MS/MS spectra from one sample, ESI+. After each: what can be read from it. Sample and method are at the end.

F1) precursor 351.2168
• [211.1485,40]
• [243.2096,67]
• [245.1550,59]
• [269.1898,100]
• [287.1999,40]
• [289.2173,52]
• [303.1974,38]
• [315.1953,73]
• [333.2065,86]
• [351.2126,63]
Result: Losses from the precursor: H2O to 333.2065, 2 H2O to 315.1953, CH2O2 + H2O to 287.1999. Ranked ion formulas (unconfirmed): C20H31O5+, score 0.92. The first would be C20H30O5 as [M+H]+. Under C20H31O5+: fragments: 333.2065 C20H29O4+, 315.1953 C20H27O3+, 289.2173 C19H29O2+, 287.1999 C19H27O2+, 269.1898 C19H25O+, 243.2096 C18H27+. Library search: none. It comes off at 4.3 min.

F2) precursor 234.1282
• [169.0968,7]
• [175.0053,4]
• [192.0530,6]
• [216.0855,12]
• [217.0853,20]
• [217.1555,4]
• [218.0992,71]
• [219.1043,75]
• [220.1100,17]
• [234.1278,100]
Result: Ion formula probably C17H16N+. This spectrum alone may not be enough to confirm it. It comes off at 4.4 min.

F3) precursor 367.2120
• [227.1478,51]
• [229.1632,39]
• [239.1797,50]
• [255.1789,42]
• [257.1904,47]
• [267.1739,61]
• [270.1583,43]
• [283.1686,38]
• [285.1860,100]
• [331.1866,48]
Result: C20H31O6+; most likely C20H30O6 as [M+H]+. No structure assigned. It comes off at 4.5 min.

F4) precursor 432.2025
• [251.1433,18] <C18H19O+>
• [265.0585,8]
• [297.1501,100] <C22H19N+•>
• [298.1532,46]
• [305.1885,8] <C22H25O+>
• [319.1509,8]
• [326.1801,6]
• [352.1028,6]
• [354.1755,18]
• [355.1507,7]
Result: Ion formula probably C23H30NO7+. This scan alone may not settle the call. It comes off at 4.5 min.

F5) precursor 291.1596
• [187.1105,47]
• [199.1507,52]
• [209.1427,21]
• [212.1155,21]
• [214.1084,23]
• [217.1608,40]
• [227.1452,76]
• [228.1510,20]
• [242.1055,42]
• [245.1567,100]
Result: Ion formula probably C17H23O4+. Some main peaks are unassigned, so the spectrum may be mixed. It comes off at 4.6 min.

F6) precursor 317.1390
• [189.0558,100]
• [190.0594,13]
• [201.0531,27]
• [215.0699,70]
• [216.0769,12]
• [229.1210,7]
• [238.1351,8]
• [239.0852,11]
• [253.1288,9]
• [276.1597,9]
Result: Ion formula probably C18H21O5+. This scan alone may not settle the call. It comes off at 4.6 min.

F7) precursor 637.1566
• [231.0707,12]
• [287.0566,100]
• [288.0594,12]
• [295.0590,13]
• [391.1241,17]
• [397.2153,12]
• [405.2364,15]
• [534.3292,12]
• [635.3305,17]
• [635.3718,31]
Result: Ion formula probably C32H29O14+. This scan alone may not settle the call. It comes off at 4.6 min.

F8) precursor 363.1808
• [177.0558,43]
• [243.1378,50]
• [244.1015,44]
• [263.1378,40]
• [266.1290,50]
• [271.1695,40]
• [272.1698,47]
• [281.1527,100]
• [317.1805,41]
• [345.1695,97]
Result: C20H27O6+; most likely C20H26O6 as [M+H]+. No structure assigned. It comes off at 4.6 min.

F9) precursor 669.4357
• [173.1305,7]
• [193.1222,10] <C12H17O2+>
• [253.1943,17] <C19H25+>
• [271.2058,100] <C19H27O+>
• [272.2070,14]
• [289.2166,56] <C19H29O2+>
• [290.2221,10]
• [291.2360,8]
• [299.1999,9] <C20H27O2+>
• [335.2219,9] <C20H31O4+>
Result: Ion formula probably C40H61O8+. It comes off at 4.6 min.

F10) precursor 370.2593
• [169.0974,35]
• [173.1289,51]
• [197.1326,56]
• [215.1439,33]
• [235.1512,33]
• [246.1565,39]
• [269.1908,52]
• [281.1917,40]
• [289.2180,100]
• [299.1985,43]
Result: Ion formula probably C20H36NO5+. This scan alone may not settle the call. Some main peaks are unassigned, so the spectrum may be mixed. It comes off at 4.6 min.

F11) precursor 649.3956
• [201.1625,5]
• [235.1673,9]
• [423.3206,5]
• [441.3350,11] <C29H45O3+>
• [469.3429,6]
• [487.3412,100] <C30H47O5+>
• [488.3433,15]
• [489.2555,5]
• [489.3468,6]
• [647.3409,9]
Result: Ion formula probably C36H57O10+. It comes off at 4.7 min.

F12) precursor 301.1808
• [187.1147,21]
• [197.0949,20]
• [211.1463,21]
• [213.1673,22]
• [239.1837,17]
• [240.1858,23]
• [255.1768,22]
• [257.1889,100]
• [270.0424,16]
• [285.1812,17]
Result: Ion formula probably C19H25O3+. This scan alone may not settle the call. Some main peaks are unassigned, so the spectrum may be mixed. It comes off at 4.7 min.

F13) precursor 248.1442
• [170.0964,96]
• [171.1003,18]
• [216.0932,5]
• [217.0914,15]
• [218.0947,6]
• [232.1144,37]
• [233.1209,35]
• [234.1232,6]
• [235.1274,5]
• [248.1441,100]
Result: Ion formula probably C18H18N+. This scan alone may not settle the call. It comes off at 4.8 min.

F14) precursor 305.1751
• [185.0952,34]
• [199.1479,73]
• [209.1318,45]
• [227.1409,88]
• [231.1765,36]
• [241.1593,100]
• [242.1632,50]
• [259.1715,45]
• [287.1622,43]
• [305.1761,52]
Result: Ion formula probably C18H25O4+. It comes off at 4.8 min.

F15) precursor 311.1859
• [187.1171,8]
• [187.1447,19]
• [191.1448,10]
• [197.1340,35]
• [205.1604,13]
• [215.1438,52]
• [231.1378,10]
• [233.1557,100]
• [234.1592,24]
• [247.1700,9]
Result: The ion is C17H27O5+. This scan alone may not settle the call. It comes off at 4.8 min.

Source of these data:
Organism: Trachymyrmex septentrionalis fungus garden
Instrument: maXis
Study design: Fungus garden samples from the ant Trachymyrmex septentrionalis were collected at several sites and extracted for untargeted LC-MS/MS. The data serve as a test set for the Network Annotation Propagation tool, with no experimental comparison.
Method: C18 reversed phase, ESI, maXis Q-TOF
Extract: dichloromethane/methanol
Material: fungus garden
Study: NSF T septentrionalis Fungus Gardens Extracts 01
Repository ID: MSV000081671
